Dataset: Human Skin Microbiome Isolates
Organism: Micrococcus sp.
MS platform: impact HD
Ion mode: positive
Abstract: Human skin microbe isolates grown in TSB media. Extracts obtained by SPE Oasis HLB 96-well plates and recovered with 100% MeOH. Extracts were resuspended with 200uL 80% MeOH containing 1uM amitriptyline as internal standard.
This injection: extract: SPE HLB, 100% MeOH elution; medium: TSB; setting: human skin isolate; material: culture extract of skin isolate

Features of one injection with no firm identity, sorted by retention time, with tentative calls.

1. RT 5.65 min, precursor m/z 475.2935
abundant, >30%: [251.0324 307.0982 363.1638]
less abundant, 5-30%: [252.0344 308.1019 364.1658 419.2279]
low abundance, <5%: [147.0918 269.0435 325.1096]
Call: Ion formula probably C26H35N8O+. This ion alone may not settle the call. Some main peaks are unassigned, so the spectrum may be mixed.

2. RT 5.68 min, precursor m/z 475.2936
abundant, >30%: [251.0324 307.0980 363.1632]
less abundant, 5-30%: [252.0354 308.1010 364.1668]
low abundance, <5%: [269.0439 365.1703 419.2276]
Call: Ion formula probably C26H35N8O+. This ion alone may not settle the call. Some main peaks are unassigned, so the spectrum may be mixed.

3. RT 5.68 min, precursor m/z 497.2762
abundant, >30%: [441.2112 [C22H26N8NaO+ loss of C4H8] 497.2759 [C26H34N8NaO+ precursor]]
less abundant, 5-30%: [442.2130]
low abundance, <5%: [132.0768 150.0897 230.0510 365.1655 385.1390]
Call: Ion formula probably C26H34N8NaO+. This scan alone may not settle the call.

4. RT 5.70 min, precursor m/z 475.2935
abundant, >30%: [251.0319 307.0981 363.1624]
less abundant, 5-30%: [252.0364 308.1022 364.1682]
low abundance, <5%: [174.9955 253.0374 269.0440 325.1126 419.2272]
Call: Ion formula probably C26H35N8O+. This ion alone may not settle the call. Some main peaks are unassigned, so the spectrum may be mixed.

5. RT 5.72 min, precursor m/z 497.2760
abundant, >30%: [497.2766 [C26H34N8NaO+ precursor]]
less abundant, 5-30%: [132.0753 150.0887 [C7H13NNaO+] 212.0416 [C7H5N6NaO+•] 230.0531 311.2843 441.2134 [C22H26N8NaO+ loss of C4H8] 442.2158]
low abundance, <5%: [231.0497]
Call: Ion formula probably C26H34N8NaO+. This scan alone may not settle the call.

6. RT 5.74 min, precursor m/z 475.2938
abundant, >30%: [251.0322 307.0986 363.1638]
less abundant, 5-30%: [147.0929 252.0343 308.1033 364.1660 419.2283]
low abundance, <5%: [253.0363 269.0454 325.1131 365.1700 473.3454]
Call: Ion formula probably C26H35N8O+. This ion alone may not settle the call. Some main peaks are unassigned, so the spectrum may be mixed.

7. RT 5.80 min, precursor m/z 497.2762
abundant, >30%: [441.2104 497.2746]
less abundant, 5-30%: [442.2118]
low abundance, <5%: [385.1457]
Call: Ion formula probably C27H37N4O5+. This scan alone may not settle the call.

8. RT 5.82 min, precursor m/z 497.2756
abundant, >30%: [441.2125 [C23H29N4O5+ loss of C4H8] 497.2762 [C27H37N4O5+ precursor]]
less abundant, 5-30%: [442.2160]
low abundance, <5%: [365.1723]
Call: Ion formula probably C27H37N4O5+. This scan alone may not settle the call.

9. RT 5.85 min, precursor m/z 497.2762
abundant, >30%: [441.2133 [C23H29N4O5+ loss of C4H8] 497.2742 [C27H37N4O5+ precursor]]
less abundant, 5-30%: [442.2148]
low abundance, <5%: [171.0423 [C9H5N3O+•]]
Call: Ion formula probably C27H37N4O5+. This scan alone may not settle the call.

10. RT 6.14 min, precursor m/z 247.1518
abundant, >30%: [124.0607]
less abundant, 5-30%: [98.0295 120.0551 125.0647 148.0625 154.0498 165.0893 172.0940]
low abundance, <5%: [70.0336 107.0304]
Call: Formula: undetermined. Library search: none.

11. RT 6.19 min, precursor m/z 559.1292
abundant, >30%: [559.1287 [C26H25ClN6NaO3S+ precursor]]
less abundant, 5-30%: [223.0476 225.0396 [C8H11ClN2NaO2+] 284.9927 299.0573 301.0491 357.0596]
low abundance, <5%: [224.0456 226.0300 227.0260 266.9896 283.0371 285.9977 [C9H4ClN6NaO2+•] 286.9942 [C10H5ClN4NaO3+] 287.9918 358.0631 359.0586]
Call: Ion formula probably C26H25ClN6NaO3S+. This scan alone may not settle the call.
Structure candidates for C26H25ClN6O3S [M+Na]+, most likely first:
- N#CCCN(C1CCCC1)S(=O)(=O)c1ccc(Nc2ncc3c(n2)-c2ccc(Cl)cc2NC(=O)C3)cc1: 0.08
- [C-]#[N+]CCN(C1CCCC1)S(=O)(=O)c1ccc(Nc2ncc3c(n2)-c2ccc(Cl)cc2NC(=O)C3)cc1: 0.03
- none of these: 0.89

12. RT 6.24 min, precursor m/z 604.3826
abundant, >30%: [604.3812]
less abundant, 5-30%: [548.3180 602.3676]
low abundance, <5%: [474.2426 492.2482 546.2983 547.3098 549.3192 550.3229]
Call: Neutral losses: C4H8 to 548.3180. Ranked ion formulas (unconfirmed): C32H55NNaO8+ (58% of fragment height). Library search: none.

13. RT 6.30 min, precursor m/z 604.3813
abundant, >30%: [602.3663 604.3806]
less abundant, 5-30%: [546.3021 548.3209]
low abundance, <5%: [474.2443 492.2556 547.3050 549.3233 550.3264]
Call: Ranked ion formulas (unconfirmed): C32H55NNaO8+ (72% of fragment height). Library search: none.

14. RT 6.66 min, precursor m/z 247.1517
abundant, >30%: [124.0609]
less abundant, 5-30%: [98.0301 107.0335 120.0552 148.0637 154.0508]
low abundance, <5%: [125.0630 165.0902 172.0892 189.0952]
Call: Small ions: 107.0335 C3H7O4+. Formula: undetermined. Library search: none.

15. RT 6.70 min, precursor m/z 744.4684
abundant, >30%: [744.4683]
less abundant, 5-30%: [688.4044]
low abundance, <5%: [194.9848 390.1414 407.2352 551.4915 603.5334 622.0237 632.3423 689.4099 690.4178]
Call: Neutral losses: C4H8 to 688.4044. Ranked ion formulas (unconfirmed): C35H71NO13P+ (86% of fragment height). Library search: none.
